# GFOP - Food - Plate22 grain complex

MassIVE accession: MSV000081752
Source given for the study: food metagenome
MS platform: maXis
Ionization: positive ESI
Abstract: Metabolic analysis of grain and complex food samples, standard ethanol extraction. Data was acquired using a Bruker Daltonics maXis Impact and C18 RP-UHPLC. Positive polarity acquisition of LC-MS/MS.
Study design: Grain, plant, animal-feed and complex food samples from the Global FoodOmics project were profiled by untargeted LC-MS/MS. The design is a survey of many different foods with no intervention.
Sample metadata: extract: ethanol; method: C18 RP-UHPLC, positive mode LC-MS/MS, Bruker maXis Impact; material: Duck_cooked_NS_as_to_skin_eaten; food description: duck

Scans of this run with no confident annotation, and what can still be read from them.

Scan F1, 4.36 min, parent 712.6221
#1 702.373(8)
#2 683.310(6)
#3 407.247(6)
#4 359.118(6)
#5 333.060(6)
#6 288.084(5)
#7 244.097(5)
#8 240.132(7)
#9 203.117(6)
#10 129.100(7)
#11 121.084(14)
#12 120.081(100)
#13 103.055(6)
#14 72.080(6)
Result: Fragments with one fitting formula: 120.081 C8H10N+, 103.055 C8H7+, 72.080 C4H10N+. Possible markers: 120.081 (phenylalanine immonium).

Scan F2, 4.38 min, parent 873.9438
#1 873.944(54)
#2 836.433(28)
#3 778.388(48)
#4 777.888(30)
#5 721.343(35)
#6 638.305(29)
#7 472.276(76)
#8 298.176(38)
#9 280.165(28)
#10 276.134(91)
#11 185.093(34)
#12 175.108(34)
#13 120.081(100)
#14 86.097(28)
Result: Fragments with one fitting formula: 120.081 C8H10N+, 86.097 C5H12N+. Possible markers: 120.081 (phenylalanine immonium), 86.097 (leucine or isoleucine immonium).

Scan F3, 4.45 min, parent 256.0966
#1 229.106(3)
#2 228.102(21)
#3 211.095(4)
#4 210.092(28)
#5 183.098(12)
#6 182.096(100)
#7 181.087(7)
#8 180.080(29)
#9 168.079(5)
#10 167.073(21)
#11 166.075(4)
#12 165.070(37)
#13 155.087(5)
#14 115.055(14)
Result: Tentatively O=Cc1ccc2n1C(Cc1ccccc1)C(=O)OC2 (C15H13NO3, [M+H]+).
Peaks: 228.102 C14H14NO2+ loss of CO; 210.092 C14H12NO+ loss of CH2O2; 182.096 C13H12N+ loss of C2H2O3; 167.073 C12H9N+•; 165.070 C13H9+ loss of C2H5NO3; 115.055 C9H7+ loss of C6H7NO3
Structure candidates for C15H13NO3 [M+H]+, most likely first: O=Cc1ccc2n1C(Cc1ccccc1)C(=O)OC2, p=63%; O=C(O)Cc1cc2c([nH]1)C(=O)c1ccccc1CC2, p=4%; not listed, p=33%

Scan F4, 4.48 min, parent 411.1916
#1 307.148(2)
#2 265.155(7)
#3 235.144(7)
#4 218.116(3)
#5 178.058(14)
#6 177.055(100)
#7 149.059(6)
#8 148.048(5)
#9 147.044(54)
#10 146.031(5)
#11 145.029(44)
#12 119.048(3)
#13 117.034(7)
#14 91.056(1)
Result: [M+H]+ of C23H26N2O5, probably COc1cc(C=CC(=O)NCCCCNC(=O)C=Cc2ccc(O)cc2)ccc1O. Likely class: Cinnamic acids and derivatives.
Peaks: 265.155 C14H21N2O3+ loss of C9H6O2; 235.144 C13H19N2O2+ loss of C10H8O3; 177.055 C10H9O3+ feruloyl acylium; 147.044 C9H7O2+ coumaroyl acylium; 145.029 C9H5O2+; 117.034 C8H5O+
Structure candidates for C23H26N2O5 [M+H]+, most likely first: COc1cc(C=CC(=O)NCCCCNC(=O)C=Cc2ccc(O)cc2)ccc1O, p=72%; Coumaroyl feruloylputrescine, COc1cc(C=CC(=O)N(CCCCN)C(=O)C=Cc2ccc(O)cc2)ccc1O, p=4%; not listed, p=24%

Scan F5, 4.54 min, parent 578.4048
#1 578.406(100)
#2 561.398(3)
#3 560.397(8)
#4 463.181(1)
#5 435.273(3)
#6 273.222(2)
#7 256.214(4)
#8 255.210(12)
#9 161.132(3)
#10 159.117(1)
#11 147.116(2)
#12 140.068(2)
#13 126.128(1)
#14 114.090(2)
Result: [M+H]+ of C33H55NO7; probably CC1CCC2(NC1)OC1CC3C4CCC5CC(OC6OC(CO)C(O)C(O)C6O)CCC5(C)C4CCC3(C)C1C2C or a near isomer. Likely class: Steroids and steroid derivatives.
Peaks: 578.406 C33H56NO7+ (precursor); 560.397 C33H54NO6+ loss of H2O; 435.273 C25H39O6+ loss of C8H17NO; 273.222 C19H29O+; 255.210 C19H27+; 159.117 C12H15+; 126.128 C8H16N+
Structure candidates for C33H55NO7 [M+H]+, most likely first: CC1CCC2(NC1)OC1CC3C4CCC5CC(OC6OC(CO)C(O)C(O)C6O)CCC5(C)C4CCC3(C)C1C2C, p=71%; not listed, p=29%

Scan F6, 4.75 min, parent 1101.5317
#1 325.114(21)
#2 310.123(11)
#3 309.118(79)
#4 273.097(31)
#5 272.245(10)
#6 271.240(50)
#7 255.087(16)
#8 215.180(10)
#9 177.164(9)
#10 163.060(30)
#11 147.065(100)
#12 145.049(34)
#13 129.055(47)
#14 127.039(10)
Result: [M+H]+ of C50H84O26; a weak lead is C=CC(C)(CCC=C(C)CCC=C(C)CCC=C(C)COC1OC(COC2OC(C)C(O)C(O)C2O)C(O)C(O)C1OC1OC(CO)C(O)C(O)C1O)OC1OC(CO)C(OC2OC(CO)C(O)C(O)C2O)C(O)C1O or something close to it.
Peaks: 325.114 C12H21O10+; 309.118 C12H21O9+; 273.097 C12H17O7+; 255.087 C12H15O6+; 215.180 C16H23+; 177.164 C13H21+; 163.060 C6H11O5+; 147.065 C6H11O4+; 129.055 C6H9O3+; 127.039 C6H7O3+
Structure candidates for C50H84O26 [M+H]+, most likely first: C=CC(C)(CCC=C(C)CCC=C(C)CCC=C(C)COC1OC(COC2OC(C)C(O)C(O)C2O)C(O)C(O)C1OC1OC(CO)C(O)C(O)C1O)OC1OC(CO)C(O)C(O)C1OC1OC(CO)C(O)C(O)C1O, p=20%; Capsianoside III, C=CC(C)(CCC=C(C)CCC=C(C)CCC=C(C)COC1OC(CO)C(O)C(O)C1OC1OC(COC2OC(C)C(O)C(O)C2O)C(O)C(O)C1O)OC1OC(CO)C(O)C(O)C1OC1OC(CO)C(O)C(O)C1O, p=17%; C=CC(C)(CCC=C(C)CCC=C(C)CCC=C(C)COC1OC(COC2OC(C)C(O)C(O)C2O)C(O)C(O)C1OC1OC(CO)C(O)C(O)C1O)OC1OC(CO)C(OC2OC(CO)C(O)C(O)C2O)C(O)C1O, p=5%; C=CC(C)(CCC=C(C)CCC=C(C)C(O)CC=C(C)COC1OC(COC2OC(C)C(O)C(O)C2O)C(OC2OC(C)C(O)C(O)C2O)C(O)C1O)OC1OC(CO)C(O)C(O)C1OC1OC(CO)C(O)C(O)C1O, p=4%; not listed, p=54%

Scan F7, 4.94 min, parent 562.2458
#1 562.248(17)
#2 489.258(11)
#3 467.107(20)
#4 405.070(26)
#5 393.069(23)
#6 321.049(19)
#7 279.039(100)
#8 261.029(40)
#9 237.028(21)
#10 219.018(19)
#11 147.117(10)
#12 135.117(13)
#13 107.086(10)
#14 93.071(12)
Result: Fragments with one fitting formula: 147.117 C11H15+, 135.117 C10H15+, 107.086 C8H11+, 93.071 C7H9+.

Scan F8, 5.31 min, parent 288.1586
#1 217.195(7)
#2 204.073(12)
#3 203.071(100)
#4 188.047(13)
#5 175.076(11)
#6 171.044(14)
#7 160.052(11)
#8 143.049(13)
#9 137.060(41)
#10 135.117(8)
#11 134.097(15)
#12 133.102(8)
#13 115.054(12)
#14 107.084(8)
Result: Tentatively Feruperin, COc1cc(C=CC=CC(=O)N2CCCCC2)ccc1O (C17H21NO3, [M+H]+). Likely class: Phenols.
Peaks: 203.071 C12H11O3+ loss of C5H11N; 188.047 C11H8O3+•; 175.076 C11H11O2+ loss of C6H11NO; 171.044 C11H7O2+ loss of C6H15NO; 160.052 C10H8O2+•; 143.049 C10H7O+ loss of C7H15NO2; 137.060 C8H9O2+ loss of C9H13NO; 135.117 C10H15+ loss of C7H7NO3; 134.097 C9H12N+ loss of C8H10O3; 133.102 C10H13+ loss of C7H9NO3; 115.054 C9H7+ loss of C8H15NO3
Structure candidates for C17H21NO3 [M+H]+, most likely first: Feruperin, COc1cc(C=CC=CC(=O)N2CCCCC2)ccc1O, p=64%; COc1ccc(C=CC=CC(=O)N2CCCCC2)cc1O (in silico), p=3%; not listed, p=33%

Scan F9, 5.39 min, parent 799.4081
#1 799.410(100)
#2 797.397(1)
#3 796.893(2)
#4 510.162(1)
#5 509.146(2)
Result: Ion formula probably C38H64NaO16+.

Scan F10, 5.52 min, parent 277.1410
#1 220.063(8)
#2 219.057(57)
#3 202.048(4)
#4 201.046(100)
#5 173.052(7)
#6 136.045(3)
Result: Composition C14H22NaO4+; not identified further. This ion alone may not settle the call. Much of the strong signal is not assigned to this ion.

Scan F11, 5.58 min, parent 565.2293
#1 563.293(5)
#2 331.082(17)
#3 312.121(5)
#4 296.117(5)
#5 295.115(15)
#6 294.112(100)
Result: Ion formula probably C32H34N2NaO6+.
Peaks: 331.082 C18H14NNaO4+•; 312.121 C16H19NNaO4+

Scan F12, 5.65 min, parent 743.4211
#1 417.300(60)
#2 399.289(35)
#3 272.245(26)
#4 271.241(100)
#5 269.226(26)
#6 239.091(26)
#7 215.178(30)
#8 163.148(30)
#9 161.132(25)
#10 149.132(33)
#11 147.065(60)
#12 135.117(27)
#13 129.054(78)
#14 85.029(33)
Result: C38H63O14+; most likely C38H62O14 as [M+H]+. No structure assigned. Likely class: Prenol lipids.
Peaks: 417.300 C26H41O4+; 399.289 C26H39O3+; 271.241 C20H31+; 269.226 C20H29+; 239.091 C12H15O5+; 163.148 C12H19+; 161.132 C12H17+; 149.132 C11H17+; 147.065 C6H11O4+; 135.117 C10H15+; 129.054 C6H9O3+; 85.029 C4H5O2+

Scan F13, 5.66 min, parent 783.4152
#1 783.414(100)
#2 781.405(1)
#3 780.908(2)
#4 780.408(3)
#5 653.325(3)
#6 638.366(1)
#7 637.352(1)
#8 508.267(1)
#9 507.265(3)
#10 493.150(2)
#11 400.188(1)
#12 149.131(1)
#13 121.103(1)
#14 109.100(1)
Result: Not annotated.

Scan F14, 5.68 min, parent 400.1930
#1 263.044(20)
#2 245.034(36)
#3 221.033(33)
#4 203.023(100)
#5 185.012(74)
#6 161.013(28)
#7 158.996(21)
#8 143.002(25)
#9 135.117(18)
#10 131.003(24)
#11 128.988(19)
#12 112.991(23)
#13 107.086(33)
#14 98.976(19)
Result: Fragments with one fitting formula: 135.117 C10H15+, 107.086 C8H11+.

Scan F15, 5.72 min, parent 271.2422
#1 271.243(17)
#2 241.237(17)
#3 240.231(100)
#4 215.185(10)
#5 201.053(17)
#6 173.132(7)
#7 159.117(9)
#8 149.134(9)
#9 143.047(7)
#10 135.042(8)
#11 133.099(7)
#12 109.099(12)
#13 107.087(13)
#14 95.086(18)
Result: Ion formula probably C20H31+. This spectrum alone may not be enough to confirm it. Much of the strong signal is not assigned to this ion.
